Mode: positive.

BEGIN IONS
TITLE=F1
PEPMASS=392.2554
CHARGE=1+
84.081 9 C5H10N+
86.096 100 C5H12N+
89.060 3
120.081 27 C8H10N+
149.023 9 C8H5O3+
166.086 5 C9H12NO2+
199.180 40 C11H23N2O+
227.175 13 C12H23N2O2+
233.165 13 C14H21N2O+
261.160 4
279.170 5 C15H23N2O3+
307.237 8 C18H31N2O2+ (C3H3NO2 lost)
END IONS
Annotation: [M+H]+ of C21H33N3O4; a weak lead is Leu-Ile-Phe, CCC(C)C(NC(=O)C(N)CC(C)C)C(=O)NC(Cc1ccccc1)C(=O)O or something close to it. Likely class: Polypeptides. tR 3.6 min.
Chance of each structure for C21H33N3O4 [M+H]+: Leu-Leu-Phe, CC(C)CC(N)C(=O)NC(CC(C)C)C(=O)NC(Cc1ccccc1)C(=O)O 0.14; Ile-Leu-Phe, CCC(C)C(N)C(=O)NC(CC(C)C)C(=O)NC(Cc1ccccc1)C(=O)O 0.05; Ile-Ile-Phe, CCC(C)C(N)C(=O)NC(C(=O)NC(Cc1ccccc1)C(=O)O)C(C)CC 0.04; Leu-Ile-Phe, CCC(C)C(NC(=O)C(N)CC(C)C)C(=O)NC(Cc1ccccc1)C(=O)O 0.03; not listed 0.74

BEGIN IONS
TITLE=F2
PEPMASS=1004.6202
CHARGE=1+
73.065 4
87.044 28 C4H7O2+
89.060 100 C4H9O2+ (piece *CCOCCO)
117.091 3
131.070 6 C6H11O3+
133.086 52
175.097 3
177.112 10 C8H17O4+ (piece *CCOCCOCCOCCO)
END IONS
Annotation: Likely OCCOCCOCCOCCOCCOCCOCCOCCOCCOCCOCCOCCOCCOCCOCCOCCOCCOCCOCCOCCOCCOCCO (C44H90O23, [M+NH4]+). Likely class: Organooxygen compounds. tR 3.6 min.
Chance of each structure for C44H90O23 [M+NH4]+: OCCOCCOCCOCCOCCOCCOCCOCCOCCOCCOCCOCCOCCOCCOCCOCCOCCOCCOCCOCCOCCOCCO 0.75; not listed 0.25

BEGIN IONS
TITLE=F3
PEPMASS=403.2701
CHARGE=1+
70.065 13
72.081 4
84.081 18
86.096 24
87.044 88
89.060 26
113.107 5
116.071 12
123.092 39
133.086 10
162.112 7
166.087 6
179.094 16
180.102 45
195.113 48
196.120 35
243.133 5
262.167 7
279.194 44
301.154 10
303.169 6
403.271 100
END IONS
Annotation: Fragments with one fitting formula: 162.112 C7H16NO3+, 123.092 C7H11N2+, 116.071 C5H10NO2+, 113.107 C6H13N2+, 89.060 C4H9O2+, 87.044 C4H7O2+, 86.096 C5H12N+, 84.081 C5H10N+, 70.065 C4H8N+. Often a marker: 89.060 (polyethylene glycol unit), 86.096 (leucine or isoleucine immonium), 84.081 (lysine or pipecolate immonium); isomers are possible. tR 3.6 min.

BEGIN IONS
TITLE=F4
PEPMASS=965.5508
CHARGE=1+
67.055 22 C5H7+
79.054 46 C6H7+
81.034 100 C5H5O+
81.070 34 C6H9+
83.049 47 C5H7O+
91.054 34 C7H7+
93.069 32 C7H9+
95.049 38 C6H7O+
95.086 32 C7H11+
97.065 20 C6H9O+
99.044 10 C5H7O2+
105.070 35 C8H9+
107.049 20 C7H7O+
107.085 10 C8H11+
109.065 9 C7H9O+
123.080 10 C8H11O+
125.060 24 C7H9O2+
129.070 11 C10H9+
131.086 33 C10H11+
135.080 11 C9H11O+
145.101 10 C11H13+
149.096 10 C10H13O+
END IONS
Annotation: Ion C44H85O22+, likely [2M+H]+ of C22H42O11; structure open. This ion alone may not settle the call. tR 3.6 min.

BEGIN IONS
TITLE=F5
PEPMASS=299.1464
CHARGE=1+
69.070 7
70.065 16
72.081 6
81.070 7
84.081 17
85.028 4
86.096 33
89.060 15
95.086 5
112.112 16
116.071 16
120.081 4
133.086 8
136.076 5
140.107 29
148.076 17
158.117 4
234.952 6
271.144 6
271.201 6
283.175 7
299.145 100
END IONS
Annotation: Fragments with one fitting formula: 158.117 C8H16NO2+, 140.107 C8H14NO+, 136.076 C8H10NO+, 120.081 C8H10N+, 116.071 C5H10NO2+, 112.112 C7H14N+, 95.086 C7H11+, 89.060 C4H9O2+, 86.096 C5H12N+, 85.028 C4H5O2+, 84.081 C5H10N+, 81.070 C6H9+, 72.081 C4H10N+, 70.065 C4H8N+, 69.070 C5H9+. Often a marker: 136.076 (tyrosine immonium), 89.060 (polyethylene glycol unit), 86.096 (leucine or isoleucine immonium); isomers are possible. tR 3.5 min.

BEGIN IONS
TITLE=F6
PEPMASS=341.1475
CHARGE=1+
69.070 3 C5H9+
70.065 10 C4H8N+
72.081 4 C4H10N+
73.029 7 C3H5O2+
84.081 8 C5H10N+
86.096 18 C5H12N+
87.044 4 C4H7O2+
89.060 13
112.112 3 C7H14N+
114.055 3 C5H8NO2+
115.075 5 C6H11O2+
116.071 8 C5H10NO2+
120.081 5 C8H10N+
133.086 6
147.065 4 C6H11O4+
183.149 3 C10H19N2O+
202.084 3 C10H13NNaO2+
217.071 52 C10H12NNaO3+•
252.172 2
313.153 5 C16H22N2NaO3+ (CO lost)
324.134 3
341.148 100 precursor
END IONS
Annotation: Tentative composition C17H22N2NaO4+. A better scan would help confirm this. tR 3.5 min.

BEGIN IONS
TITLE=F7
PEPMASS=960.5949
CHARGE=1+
73.065 3
79.054 4 C6H7+
81.034 6 C5H5O+
87.044 33 C4H7O2+
89.060 100 C4H9O2+ (piece *CCOCCO)
95.049 3
103.039 5 C4H7O3+
113.060 4
117.091 4 C6H13O2+
131.070 7 C6H11O3+
133.086 53
175.096 4
177.112 12 C8H17O4+ (piece *CCOCCOCCOCCO)
447.345 4
END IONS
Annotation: Likely OCCOCCOCCOCCOCCOCCOCCOCCOCCOCCOCCOCCOCCOCCOCCOCCOCCOCCOCCOCCOCCO (C42H86O22, [M+NH4]+). Likely class: Organooxygen compounds. A better scan would help confirm this. tR 3.6 min.
Chance of each structure for C42H86O22 [M+NH4]+: OCCOCCOCCOCCOCCOCCOCCOCCOCCOCCOCCOCCOCCOCCOCCOCCOCCOCCOCCOCCOCCO 0.72; not listed 0.28

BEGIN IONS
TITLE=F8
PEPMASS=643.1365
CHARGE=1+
70.065 4
84.081 3
86.096 13 C5H12N+
87.044 3
89.060 14 C4H9O2+
116.071 3
128.107 4
133.086 7
183.113 3
195.113 3
213.123 4 C10H17N2O3+
229.227 15
230.231 3
333.062 100
334.066 7
END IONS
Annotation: Likely Sulfadimethoxine, COc1cc(NS(=O)(=O)c2ccc(N)cc2)nc(OC)n1 (C12H14N4O4S, [2M+Na]+). Likely class: Benzene and substituted derivatives. This ion alone may not settle the call. tR 3.6 min.

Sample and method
Organism or sample type: Homo sapiens
Acquired on: Q Exactive
Study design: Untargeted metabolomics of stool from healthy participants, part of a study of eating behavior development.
Extract: ethanol-water (9:1)
Clinical group: healthy
Method: C18 RP-UHPLC, Q Exactive, positive mode
Material: stool
Dataset: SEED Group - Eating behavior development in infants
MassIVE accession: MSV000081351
